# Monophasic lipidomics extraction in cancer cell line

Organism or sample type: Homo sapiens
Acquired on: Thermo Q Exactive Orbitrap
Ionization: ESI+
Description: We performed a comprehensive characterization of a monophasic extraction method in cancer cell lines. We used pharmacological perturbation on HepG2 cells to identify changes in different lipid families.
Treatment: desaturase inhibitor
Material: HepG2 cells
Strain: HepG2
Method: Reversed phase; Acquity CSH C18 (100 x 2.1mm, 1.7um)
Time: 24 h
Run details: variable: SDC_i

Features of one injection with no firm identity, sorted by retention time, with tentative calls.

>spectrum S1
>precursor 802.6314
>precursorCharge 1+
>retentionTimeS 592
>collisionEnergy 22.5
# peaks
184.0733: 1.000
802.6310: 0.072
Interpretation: Likely formula C45H88NO8P ([M+H]+, ion C45H89NO8P+).
Annotated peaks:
184.0733: C5H15NO4P+
802.6310: C45H89NO8P+ (precursor)

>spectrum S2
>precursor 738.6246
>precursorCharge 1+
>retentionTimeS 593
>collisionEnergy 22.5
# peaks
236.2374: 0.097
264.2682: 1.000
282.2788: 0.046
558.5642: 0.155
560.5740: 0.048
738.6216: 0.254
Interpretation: Probably HexCer 38:1;O2, C44H85NO8, as [M+H-H2O]+.
Annotated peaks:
236.2374: C16H30N+
264.2682: C18H34N+
282.2788: C18H36NO+
560.5740: C38H74NO+
738.6216: C44H84NO7+ (precursor)

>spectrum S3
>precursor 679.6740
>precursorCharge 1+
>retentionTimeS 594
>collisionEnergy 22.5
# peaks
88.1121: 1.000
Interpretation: By mass alone: 88.1121 C5H14N+. Formula candidates: C43H87N2O3+ 0.20.

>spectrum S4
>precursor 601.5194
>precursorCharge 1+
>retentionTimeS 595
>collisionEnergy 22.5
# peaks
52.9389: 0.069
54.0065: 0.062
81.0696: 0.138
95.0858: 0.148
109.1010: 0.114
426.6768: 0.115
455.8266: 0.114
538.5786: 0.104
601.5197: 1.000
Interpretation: Best ion formula, uncertain: C39H69O4+.

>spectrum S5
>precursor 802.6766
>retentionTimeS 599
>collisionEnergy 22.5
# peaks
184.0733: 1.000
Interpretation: Best ion formula, uncertain: C45H93N3O6P+. Another ion of the same compound would help confirm this. The spectrum may be mixed.
Annotated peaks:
184.0733: C5H15NO4P+

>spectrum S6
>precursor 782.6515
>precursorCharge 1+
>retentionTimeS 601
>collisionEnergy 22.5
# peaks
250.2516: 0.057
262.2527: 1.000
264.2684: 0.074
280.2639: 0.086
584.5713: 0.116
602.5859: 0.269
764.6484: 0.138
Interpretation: Tentatively the lipid HexCer 40:2;O2 (C46H87NO8, [M+H]+).
Annotated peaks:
250.2516: C17H32N+
262.2527: C18H32N+
264.2684: C18H34N+
280.2639: C18H34NO+
602.5859: C40H76NO2+

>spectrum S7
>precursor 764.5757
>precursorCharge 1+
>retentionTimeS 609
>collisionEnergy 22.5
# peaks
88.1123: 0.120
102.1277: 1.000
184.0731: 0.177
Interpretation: By mass alone: 102.1277 C6H16N+, 88.1123 C5H14N+.

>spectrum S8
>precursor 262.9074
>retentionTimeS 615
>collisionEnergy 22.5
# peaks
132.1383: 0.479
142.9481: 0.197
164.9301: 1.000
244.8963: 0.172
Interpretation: Likely inorganic or metal-containing ion.

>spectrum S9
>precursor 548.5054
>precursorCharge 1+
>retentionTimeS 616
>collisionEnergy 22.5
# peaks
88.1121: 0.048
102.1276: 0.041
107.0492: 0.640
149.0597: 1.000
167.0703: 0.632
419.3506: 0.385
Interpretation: [M+NH4]+ of C35H62O3; probably Irganox 1076, CCCCCCCCCCCCCCCCCCOC(=O)CCc1cc(C(C)(C)C)c(O)c(C(C)(C)C)c1 or a near isomer.
Structure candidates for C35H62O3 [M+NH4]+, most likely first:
Irganox 1076, CCCCCCCCCCCCCCCCCCOC(=O)CCc1cc(C(C)(C)C)c(O)c(C(C)(C)C)c1, p=0.72
octadecyl 3-(2,3-ditert-butyl-4-hydroxyphenyl)propanoate, CCCCCCCCCCCCCCCCCCOC(=O)CCc1ccc(O)c(C(C)(C)C)c1C(C)(C)C, p=0.05
none of these, p=0.23
Annotated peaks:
107.0492: C7H7O+
149.0597: C9H9O2+
167.0703: C9H11O3+
419.3506: C27H47O3+

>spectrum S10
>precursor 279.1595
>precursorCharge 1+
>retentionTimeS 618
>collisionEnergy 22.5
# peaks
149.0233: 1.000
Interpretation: Likely formula C16H22O4 ([M+H]+, ion C16H23O4+).
Structure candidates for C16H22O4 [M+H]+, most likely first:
Dibutyl phthalate, CCCCOC(=O)c1ccccc1C(=O)OCCCC, p=0.44
Diisobutyl phthalate, CC(C)COC(=O)c1ccccc1C(=O)OCC(C)C, p=0.08
Butyl isobutyl phthalate, CCCCOC(=O)c1ccccc1C(=O)OCC(C)C, p=0.06
Octyl hydrogen phthalate, CCCCCCCCOC(=O)c1ccccc1C(=O)O, p=0.05
none of these, p=0.37
Annotated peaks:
149.0233: C8H5O3+

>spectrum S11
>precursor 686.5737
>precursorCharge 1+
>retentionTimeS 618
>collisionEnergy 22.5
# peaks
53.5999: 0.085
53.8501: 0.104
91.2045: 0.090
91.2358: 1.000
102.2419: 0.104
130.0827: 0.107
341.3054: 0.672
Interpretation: Best ion formula, uncertain: C43H76NO5+. This scan alone may not settle the call. Some main peaks are unassigned, so the spectrum may be mixed.

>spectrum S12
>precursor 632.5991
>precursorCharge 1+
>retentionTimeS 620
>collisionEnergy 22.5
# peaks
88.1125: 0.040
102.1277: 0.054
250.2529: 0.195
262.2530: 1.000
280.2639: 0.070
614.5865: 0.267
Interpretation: Tentatively the lipid Cer 41:3;O2 (C41H77NO3, [M+H]+).
Annotated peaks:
88.1125: C5H14N+
102.1277: C6H16N+
250.2529: C17H32N+
262.2530: C18H32N+
280.2639: C18H34NO+
614.5865: C41H76NO2+ (H2O lost)

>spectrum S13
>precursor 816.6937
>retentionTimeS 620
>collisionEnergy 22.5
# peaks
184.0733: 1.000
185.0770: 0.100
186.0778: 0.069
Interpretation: Best ion formula, uncertain: C46H95N3O6P+. Another ion of the same compound would help confirm this. The spectrum may be mixed.
Annotated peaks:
184.0733: C5H15NO4P+

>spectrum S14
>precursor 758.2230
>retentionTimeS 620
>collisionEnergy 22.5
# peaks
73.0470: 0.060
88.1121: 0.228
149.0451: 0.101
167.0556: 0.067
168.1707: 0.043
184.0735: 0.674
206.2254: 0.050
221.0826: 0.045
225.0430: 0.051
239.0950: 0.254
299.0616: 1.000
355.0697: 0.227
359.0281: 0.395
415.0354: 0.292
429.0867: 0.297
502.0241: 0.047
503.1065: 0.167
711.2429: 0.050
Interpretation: Likely siloxane background ion.

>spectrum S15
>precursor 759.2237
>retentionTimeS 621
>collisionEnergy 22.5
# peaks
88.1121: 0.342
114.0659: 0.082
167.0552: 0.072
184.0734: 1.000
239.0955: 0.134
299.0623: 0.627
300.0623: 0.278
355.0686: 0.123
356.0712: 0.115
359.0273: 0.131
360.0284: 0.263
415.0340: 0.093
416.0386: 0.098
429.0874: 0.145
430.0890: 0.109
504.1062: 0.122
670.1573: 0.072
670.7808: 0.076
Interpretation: By mass alone: 114.0659 C4H8N3O+, 88.1121 C5H14N+.
